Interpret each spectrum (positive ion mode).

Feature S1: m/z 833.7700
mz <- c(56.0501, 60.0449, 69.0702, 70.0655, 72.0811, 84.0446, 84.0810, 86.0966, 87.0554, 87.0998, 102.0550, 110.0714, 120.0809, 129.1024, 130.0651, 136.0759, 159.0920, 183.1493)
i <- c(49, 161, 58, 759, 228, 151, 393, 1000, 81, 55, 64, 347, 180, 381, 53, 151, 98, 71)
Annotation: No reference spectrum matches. No formula scored well. By mass alone: 159.0920 C10H11N2+, 136.0759 C8H10NO+, 130.0651 C9H8N+, 129.1024 C6H13N2O+, 120.0809 C8H10N+, 110.0714 C5H8N3+, 102.0550 C4H8NO2+, 87.0554 C3H7N2O+, 86.0966 C5H12N+, 84.0810 C5H10N+, 84.0446 C4H6NO+, 72.0811 C4H10N+, 70.0655 C4H8N+, 69.0702 C5H9+, 60.0449 C2H6NO+. Commonly read as 136.0759 (tyrosine immonium), 120.0809 (phenylalanine immonium), 110.0714 (histidine immonium), though other structures fit. Elutes at 4.4 min.

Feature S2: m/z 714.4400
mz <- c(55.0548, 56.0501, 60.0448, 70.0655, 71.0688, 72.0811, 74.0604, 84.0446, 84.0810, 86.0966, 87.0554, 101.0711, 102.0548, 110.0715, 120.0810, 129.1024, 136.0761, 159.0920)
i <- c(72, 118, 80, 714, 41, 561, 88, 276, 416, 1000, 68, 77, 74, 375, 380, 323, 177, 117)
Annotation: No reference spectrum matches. No formula scored well. By mass alone: 159.0920 C10H11N2+, 136.0761 C8H10NO+, 129.1024 C6H13N2O+, 120.0810 C8H10N+, 110.0715 C5H8N3+, 102.0548 C4H8NO2+, 101.0711 C4H9N2O+, 87.0554 C3H7N2O+, 86.0966 C5H12N+, 84.0810 C5H10N+, 84.0446 C4H6NO+, 74.0604 C3H8NO+, 72.0811 C4H10N+, 70.0655 C4H8N+, 60.0448 C2H6NO+, 56.0501 C3H6N+, 55.0548 C4H7+. Commonly read as 136.0761 (tyrosine immonium), 120.0810 (phenylalanine immonium), 110.0715 (histidine immonium), though other structures fit. Elutes at 4.7 min.

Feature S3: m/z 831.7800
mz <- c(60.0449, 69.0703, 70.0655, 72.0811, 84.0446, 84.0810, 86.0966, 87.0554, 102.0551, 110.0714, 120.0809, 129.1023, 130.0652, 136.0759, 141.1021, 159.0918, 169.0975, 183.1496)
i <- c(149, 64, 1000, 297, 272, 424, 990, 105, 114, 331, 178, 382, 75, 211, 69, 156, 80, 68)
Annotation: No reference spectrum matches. No formula scored well. By mass alone: 169.0975 C8H13N2O2+, 159.0918 C10H11N2+, 136.0759 C8H10NO+, 130.0652 C9H8N+, 129.1023 C6H13N2O+, 120.0809 C8H10N+, 110.0714 C5H8N3+, 102.0551 C4H8NO2+, 87.0554 C3H7N2O+, 86.0966 C5H12N+, 84.0810 C5H10N+, 84.0446 C4H6NO+, 72.0811 C4H10N+, 70.0655 C4H8N+, 69.0703 C5H9+, 60.0449 C2H6NO+. Commonly read as 159.0918 (tryptophan immonium), 136.0759 (tyrosine immonium), 120.0809 (phenylalanine immonium), though other structures fit. Elutes at 4.6 min.

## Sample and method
Sample origin: Mus musculus
Acquired on: Q Exactive
Material: caecum
Method: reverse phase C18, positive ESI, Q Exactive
Extract: methanol-water (1:1)
Project: ABX 3D Mouse Plates 1-16
Accession: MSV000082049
